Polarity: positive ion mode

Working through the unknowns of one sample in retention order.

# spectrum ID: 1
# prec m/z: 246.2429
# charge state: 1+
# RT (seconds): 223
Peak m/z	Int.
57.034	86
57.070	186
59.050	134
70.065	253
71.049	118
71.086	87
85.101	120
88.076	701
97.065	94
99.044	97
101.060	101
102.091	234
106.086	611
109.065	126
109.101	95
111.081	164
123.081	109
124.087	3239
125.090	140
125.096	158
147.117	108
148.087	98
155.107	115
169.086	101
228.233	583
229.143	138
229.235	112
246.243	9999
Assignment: Composition C14H32NO2+; not identified further.

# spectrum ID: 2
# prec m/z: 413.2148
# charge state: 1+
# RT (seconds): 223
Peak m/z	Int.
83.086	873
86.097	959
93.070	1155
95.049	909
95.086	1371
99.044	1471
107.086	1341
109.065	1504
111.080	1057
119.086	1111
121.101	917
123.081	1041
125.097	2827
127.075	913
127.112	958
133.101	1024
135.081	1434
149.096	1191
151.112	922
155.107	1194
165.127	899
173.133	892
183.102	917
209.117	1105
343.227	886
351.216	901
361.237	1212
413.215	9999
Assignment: By mass alone: 173.133 C13H17+, 165.127 C11H17O+, 155.107 C9H15O2+, 151.112 C10H15O+, 149.096 C10H13O+, 135.081 C9H11O+, 133.101 C10H13+, 127.112 C8H15O+, 127.075 C7H11O2+, 125.097 C8H13O+, 123.081 C8H11O+, 121.101 C9H13+, 119.086 C9H11+, 111.080 C7H11O+, 109.065 C7H9O+, 107.086 C8H11+, 99.044 C5H7O2+, 95.086 C7H11+, 95.049 C6H7O+, 93.070 C7H9+, 86.097 C5H12N+, 83.086 C6H11+. Often a marker: 86.097 (leucine or isoleucine immonium); isomers are possible.

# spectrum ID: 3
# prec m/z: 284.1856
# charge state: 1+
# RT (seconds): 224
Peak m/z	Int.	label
71.049	1617	C4H7O+
81.070	1166	C6H9+
84.045	865
93.070	989	C7H9+ (C8H17NO4 lost)
95.086	2179	C7H11+ (C8H15NO4 lost)
97.065	1312	C6H9O+ (C9H17NO3 lost)
99.044	1614	C5H7O2+ (C10H19NO2 lost)
99.081	898	C6H11O+ (C9H15NO3 lost)
105.034	3569	C7H5O+ (C8H21NO3 lost)
107.086	1027	C8H11+ (C7H15NO4 lost)
109.101	1164	C8H13+ (C7H13NO4 lost)
111.081	1399	C7H11O+ (C8H15NO3 lost)
121.101	1649	C9H13+ (C6H13NO4 lost)
123.081	1465	C8H11O+ (C7H15NO3 lost)
125.096	1326	C8H13O+ (C7H13NO3 lost)
127.112	4614	C8H15O+ (C7H11NO3 lost)
133.101	983	C10H13+ (C5H13NO4 lost)
137.096	842	C9H13O+ (C6H13NO3 lost)
139.112	2658	C9H15O+ (C6H11NO3 lost)
151.112	1117	C10H15O+ (C5H11NO3 lost)
155.107	5190	C9H15O2+ (C6H11NO2 lost)
163.075	9999
163.112	2040	C11H15O+ (C4H11NO3 lost)
164.079	944
181.123	2568	C11H17O2+ (C4H9NO2 lost)
249.149	973	C15H21O3+ (H2O + NH3 lost)
249.184	1937
267.196	2300
Assignment: C15H26NO4+; most likely C15H22O4 as [M+NH4]+. No structure assigned. Class: Benzene and substituted derivatives. Confidence 0.97.

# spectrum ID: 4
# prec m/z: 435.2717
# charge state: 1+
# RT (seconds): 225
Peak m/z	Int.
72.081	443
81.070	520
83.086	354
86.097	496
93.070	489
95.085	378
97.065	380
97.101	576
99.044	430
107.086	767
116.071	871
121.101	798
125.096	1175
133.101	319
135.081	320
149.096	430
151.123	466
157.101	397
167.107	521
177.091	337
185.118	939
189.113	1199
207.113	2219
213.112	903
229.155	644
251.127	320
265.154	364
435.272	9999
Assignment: Ranked ion formulas (unconfirmed): C21H35N6O4+ (100% of fragment height). By mass alone: 167.107 C10H15O2+, 157.101 C12H13+, 151.123 C9H15N2+, 149.096 C10H13O+, 135.081 C9H11O+, 133.101 C10H13+, 125.096 C8H13O+, 121.101 C9H13+, 116.071 C5H10NO2+, 107.086 C8H11+, 99.044 C5H7O2+, 97.101 C7H13+, 97.065 C6H9O+, 95.085 C7H11+, 93.070 C7H9+, 86.097 C5H12N+, 83.086 C6H11+, 81.070 C6H9+, 72.081 C4H10N+. Often a marker: 86.097 (leucine or isoleucine immonium); isomers are possible.

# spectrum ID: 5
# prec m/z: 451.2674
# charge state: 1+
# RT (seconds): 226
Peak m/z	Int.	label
55.055	1104	C4H7+
81.070	1152	C6H9+
83.086	1401	C6H11+
85.065	847	C5H9O+
93.070	847	C7H9+
95.049	928	C6H7O+
99.044	1983	C5H7O2+
107.086	1279	C8H11+
109.065	876	C7H9O+
123.081	871	C8H11O+
126.092	858
137.097	701	C9H13O+
139.112	710	C9H15O+
191.144	845	C13H19O+
225.110	948	C10H18NaO4+
251.125	1568	C12H20NaO4+
279.156	925
291.157	890	C15H24NaO4+ (C8H16O3 lost)
309.166	1217
319.718	677
335.183	9999	C17H28NaO5+ (C6H12O2 lost)
336.186	1992
340.288	795
349.198	985	C18H30NaO5+ (C5H10O2 lost)
377.196	1053
393.223	1639
394.228	956
451.268	6152	C23H40NaO7+ (precursor)
Assignment: C23H40NaO7+; most likely C23H40O7 as [M+Na]+. No structure assigned. Another ion of the same compound would help confirm this. Confidence 0.84.

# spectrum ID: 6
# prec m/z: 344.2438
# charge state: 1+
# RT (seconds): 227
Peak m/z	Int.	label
59.050	5244	C3H7O+
71.049	1717	C4H7O+
93.070	2856	C7H9+
95.085	2076	C7H11+
99.044	7704	C5H7O2+
107.086	2544	C8H11+
109.065	1883	C7H9O+
109.101	1963	C8H13+
121.101	2024	C9H13+
123.081	1814	C8H11O+
125.096	2583	C8H13O+
127.112	3115	C8H15O+
131.086	1836	C10H11+
133.101	1903	C10H13+
137.096	1627	C9H13O+
145.102	1604	C11H13+ (C7H21NO5 lost)
149.096	3828	C10H13O+ (C8H21NO4 lost)
155.107	3000	C9H15O2+ (C9H19NO3 lost)
163.112	2768	C11H15O+ (C7H19NO4 lost)
201.047	6157
205.123	8666
223.133	9999
224.136	1642
273.185	1787	C18H25O2+ (H9NO3 lost)
275.201	1666
291.195	6562	C18H27O3+ (2 H2O + NH3 lost)
309.206	7162	C18H29O4+ (H2O + NH3 lost)
310.209	1644
Assignment: C18H34NO5+; most likely C18H30O5 as [M+NH4]+. No structure assigned. Confidence 0.87.

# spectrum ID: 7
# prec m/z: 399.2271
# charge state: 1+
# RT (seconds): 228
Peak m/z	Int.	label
55.055	255
83.086	339
97.101	227
99.044	438	C5H7O2+
107.049	3178	C7H7O+
107.085	233
108.053	203
108.081	1401	C7H10N+
111.044	217
125.096	247
126.091	317
149.060	643	C9H9O2+
150.091	1351	C9H12NO+
168.102	9999	C9H14NO2+
169.105	1268
180.102	233
274.144	1092	C16H20NO3+ (C7H11NO lost)
275.147	251
275.175	1443	C16H23N2O2+ (C7H8O2 lost)
276.179	235
293.186	2954	C16H25N2O3+ (C7H6O lost)
294.189	468
Assignment: C23H31N2O4+; most likely C23H30N2O4 as [M+H]+. No structure assigned. Confidence 0.84.

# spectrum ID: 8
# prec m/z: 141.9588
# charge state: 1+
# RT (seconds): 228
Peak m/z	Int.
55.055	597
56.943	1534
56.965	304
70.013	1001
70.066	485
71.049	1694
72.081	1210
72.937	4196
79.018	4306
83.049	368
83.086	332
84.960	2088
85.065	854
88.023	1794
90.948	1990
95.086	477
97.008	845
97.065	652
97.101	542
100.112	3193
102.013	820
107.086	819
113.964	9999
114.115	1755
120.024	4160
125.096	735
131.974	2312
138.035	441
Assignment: Probably not a sample metabolite as such: iron adduct ion, FeC3H4NO2+. Confidence 0.97.

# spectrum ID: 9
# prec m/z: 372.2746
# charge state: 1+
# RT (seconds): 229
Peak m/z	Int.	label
59.050	2173	C3H7O+
81.070	3283	C6H9+
90.977	1454
93.070	2005	C7H9+
95.086	2439	C7H11+
97.065	1843	C6H9O+
99.044	3474	C5H7O2+
105.070	1477	C8H9+
107.086	2612	C8H11+
109.065	1763	C7H9O+
109.101	1750	C8H13+
119.086	1931	C9H11+
121.101	1511	C9H13+
123.081	1496	C8H11O+
125.096	1484	C8H13O+
127.112	1330	C8H15O+
133.101	1662	C10H13+
135.117	1549	C10H15+
143.107	1649	C8H15O2+
145.101	1695	C11H13+
147.117	2308	C11H15+
159.117	1852	C12H15+
199.149	1728	C15H19+ (C5H19NO5 lost)
213.164	1366
291.196	1516	C18H27O3+ (C2H11NO2 lost)
309.206	2314	C18H29O4+ (C2H9NO lost)
355.263	9999
356.267	1656
Assignment: C20H38NO5+; most likely C20H34O5 as [M+NH4]+. No structure assigned. Confidence 0.73.

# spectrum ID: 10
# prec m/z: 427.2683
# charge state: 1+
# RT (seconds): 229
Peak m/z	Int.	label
59.050	9999	C3H7O+
81.070	1490	C6H9+
83.049	1082	C5H7O+
85.065	1583	C5H9O+
93.070	2384	C7H9+
95.049	1164	C6H7O+
95.086	1257	C7H11+
97.101	1127	C7H13+
99.044	1919	C5H7O2+
99.080	1127	C6H11O+
107.086	2201	C8H11+
109.065	2092	C7H9O+
119.086	1116	C9H11+
123.081	1323	C8H11O+
125.096	1627	C8H13O+
127.076	2315	C7H11O2+
133.101	1211	C10H13+
145.102	1200	C11H13+
147.117	1390	C11H15+
159.117	1177	C12H15+
161.132	1002	C12H17+
168.102	1025
211.133	1124	C12H19O3+
355.263	4096
356.266	2312
373.273	1965
374.278	1495
427.266	2178	C21H40NaO7+ (precursor)
Assignment: Tentatively the lipid MG 18:1;O3 (C21H40O7, [M+Na]+). Another ion of the same compound would help confirm this. Confidence 0.57.

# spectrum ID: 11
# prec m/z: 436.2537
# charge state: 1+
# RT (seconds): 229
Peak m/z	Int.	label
55.055	1382	C4H7+
69.070	633	C5H9+
83.086	4550	C6H11+
93.070	875	C7H9+
97.101	2995	C7H13+
107.086	685	C8H11+
111.081	2715	C7H11O+
125.096	5063	C8H13O+
129.091	775	C7H13O2+
139.076	600	C8H11O2+
144.044	1167
153.091	640	C9H13O2+
157.086	2287	C8H13O3+
171.102	2243	C9H15O3+
175.097	4643	C8H15O4+
189.112	4233	C9H17O4+
213.112	7406	C11H17O4+
214.116	810
227.128	8319	C12H19O4+
228.132	848
231.123	9355	C11H19O5+
232.126	815
245.138	9999	C12H21O5+ (C8H17NO4 lost)
246.142	1147
383.206	1319	C20H31O7+ (2 H2O + NH3 lost)
384.210	654
401.217	4895	C20H33O8+ (H2O + NH3 lost)
402.221	1393
Assignment: Best ion formula, uncertain: C20H38NO9+.

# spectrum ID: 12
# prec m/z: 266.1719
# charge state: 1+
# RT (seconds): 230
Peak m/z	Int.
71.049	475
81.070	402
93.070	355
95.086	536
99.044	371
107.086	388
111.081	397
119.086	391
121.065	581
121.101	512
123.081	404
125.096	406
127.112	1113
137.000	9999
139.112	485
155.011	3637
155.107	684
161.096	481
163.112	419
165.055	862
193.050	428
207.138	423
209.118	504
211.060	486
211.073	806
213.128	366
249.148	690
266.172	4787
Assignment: By mass alone: 155.107 C9H15O2+, 127.112 C8H15O+, 95.086 C7H11+.

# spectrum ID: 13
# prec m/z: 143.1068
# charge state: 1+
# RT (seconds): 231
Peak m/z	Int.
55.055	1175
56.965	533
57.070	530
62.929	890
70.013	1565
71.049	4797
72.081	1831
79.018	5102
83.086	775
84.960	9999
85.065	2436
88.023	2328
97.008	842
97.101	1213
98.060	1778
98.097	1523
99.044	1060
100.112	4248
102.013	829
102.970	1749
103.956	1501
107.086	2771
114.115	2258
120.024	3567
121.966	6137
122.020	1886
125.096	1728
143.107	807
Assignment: Best ion formula, uncertain: C8H15O2+. Some main peaks are unassigned, so the spectrum may be mixed.

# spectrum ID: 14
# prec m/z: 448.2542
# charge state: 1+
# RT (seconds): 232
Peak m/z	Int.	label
55.055	460	C4H7+
67.055	512	C5H7+
79.054	908	C6H7+
81.070	1824	C6H9+
83.086	935	C6H11+
93.070	358
95.086	1560	C7H11+
97.101	1911	C7H13+
99.044	365
105.070	510	C8H9+
107.086	928	C8H11+
109.101	446	C8H13+
123.081	5175	C8H11O+
125.096	3647	C8H13O+
126.100	417
135.081	490	C9H11O+
141.091	1108	C8H13O2+
151.075	1105	C9H11O2+
169.086	502	C9H13O3+
171.102	1295	C9H15O3+
187.097	1156	C9H15O4+
189.112	2126	C9H17O4+
227.128	9999	C12H19O4+
228.131	1359
243.123	1411	C12H19O5+
245.138	1793	C12H21O5+
413.217	2245	C21H33O8+ (H2O + NH3 lost)
414.220	547
Assignment: Best ion formula, uncertain: C21H38NO9+.

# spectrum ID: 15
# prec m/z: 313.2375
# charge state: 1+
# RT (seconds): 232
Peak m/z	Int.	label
55.055	2455	C4H7+
67.055	6938	C5H7+
69.070	3942	C5H9+
71.086	3208	C5H11+
79.054	2846	C6H7+
81.070	8510	C6H9+
83.086	3940	C6H11+
93.070	5707	C7H9+
95.086	6484	C7H11+
97.101	2944	C7H13+
107.086	4934	C8H11+
109.101	7299	C8H13+
111.080	3010	C7H11O+
119.086	3796	C9H11+ (C9H22O4 lost)
121.101	4606	C9H13+ (C9H20O4 lost)
125.096	3879	C8H13O+ (C10H20O3 lost)
128.144	6635
133.101	3811	C10H13+ (C8H20O4 lost)
135.117	4021	C10H15+ (C8H18O4 lost)
139.112	2488	C9H15O+ (C9H18O3 lost)
147.117	4985	C11H15+ (C7H18O4 lost)
149.060	9999	C9H9O2+ (C9H24O2 lost)
149.133	3874	C11H17+ (C7H16O4 lost)
155.107	3752	C9H15O2+ (C9H18O2 lost)
165.128	3017	C11H17O+ (C7H16O3 lost)
173.117	4414	C9H17O3+ (C9H16O lost)
277.216	8520	C18H29O2+ (2 H2O lost)
295.227	3603	C18H31O3+ (H2O lost)
Assignment: C18H33O4+; most likely C18H32O4 as [M+H]+. No structure assigned. Confidence 0.77.

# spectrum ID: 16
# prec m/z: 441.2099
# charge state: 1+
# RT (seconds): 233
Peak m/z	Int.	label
59.050	528	C3H7O+
67.055	447	C5H7+
81.070	1075	C6H9+
83.049	522	C5H7O+
83.085	436	C6H11+
93.070	640	C7H9+
95.049	917	C6H7O+
95.085	495	C7H11+
99.044	954	C5H7O2+
101.060	478	C5H9O2+
109.065	509	C7H9O+
109.102	814	C8H13+
119.086	644	C9H11+
121.101	818	C9H13+
123.081	507	C8H11O+
123.117	576	C9H15+
125.096	784	C8H13O+
133.102	418	C10H13+
143.107	873	C8H15O2+
145.101	506	C11H13+
149.096	939	C10H13O+
153.091	445	C9H13O2+
165.091	577	C10H13O2+
316.129	506
371.257	488
375.212	2739
389.270	495
441.210	9999	C20H34NaO9+ (precursor)
Assignment: C20H34NaO9+; most likely C20H34O9 as [M+Na]+. No structure assigned. A better scan would help confirm this. Confidence 0.89.

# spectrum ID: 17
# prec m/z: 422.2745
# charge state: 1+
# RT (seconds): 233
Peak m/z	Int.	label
55.055	2300	C4H7+
57.034	688	C3H5O+
67.055	1022	C5H7+
69.070	662	C5H9+
79.054	1059	C6H7+
81.070	890	C6H9+
83.086	2248	C6H11+
97.101	7572	C7H13+
98.105	676
107.086	1997	C8H11+
125.096	9999	C8H13O+
126.100	1080
143.107	1149	C8H15O2+
153.091	654	C9H13O2+
171.102	1889	C9H15O3+
189.112	6088	C9H17O4+
190.116	975
217.143	6264	C11H21O4+
218.147	957
227.128	4143	C12H19O4+ (C8H21NO4 lost)
228.131	776
245.138	5786	C12H21O5+ (C8H19NO3 lost)
246.142	741
277.217	825	C18H29O2+ (C2H11NO6 lost)
369.227	2328	C20H33O6+ (2 H2O + NH3 lost)
370.231	721
387.238	8427	C20H35O7+ (H2O + NH3 lost)
388.241	2176
Assignment: Best ion formula, uncertain: C20H40NO8+.

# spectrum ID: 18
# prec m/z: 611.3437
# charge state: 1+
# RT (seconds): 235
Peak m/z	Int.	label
108.081	1460	C7H10N+
126.091	449	C7H12NO+
150.091	3095	C9H12NO+
151.095	297
168.102	9999	C9H14NO2+
169.105	698
180.102	454	C10H14NO2+
233.165	345
275.175	1695	C16H23N2O2+
276.179	296
293.186	5727	C16H25N2O3+
294.190	1284
Assignment: Best ion formula, uncertain: C33H47N4O7+. Class: Tetrapyrroles and derivatives. A better scan would help confirm this. Confidence 0.83.

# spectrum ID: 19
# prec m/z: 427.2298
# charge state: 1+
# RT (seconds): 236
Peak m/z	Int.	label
59.050	1581	C3H7O+
81.070	602	C6H9+
83.049	493	C5H7O+
85.065	507	C5H9O+
90.977	495
93.070	699	C7H9+
95.086	544	C7H11+
97.065	530	C6H9O+
99.044	1246	C5H7O2+
107.086	622	C8H11+
109.065	932	C7H9O+
109.101	488	C8H13+
111.081	675	C7H11O+
121.101	612	C9H13+
123.081	786	C8H11O+
125.096	910	C8H13O+
127.112	655	C8H15O+
133.101	497	C10H13+
143.107	522	C8H15O2+
145.101	500	C11H13+
147.117	638	C11H15+
149.096	635	C10H13O+
153.091	656	C9H13O2+
165.091	598	C10H13O2+
179.106	532	C11H15O2+
209.117	786	C12H17O3+
223.133	536	C13H19O3+
427.230	9999	C20H36NaO8+ (precursor)
Assignment: C20H36NaO8+; most likely C20H36O8 as [M+Na]+. No structure assigned. A better scan would help confirm this. Confidence 0.89.
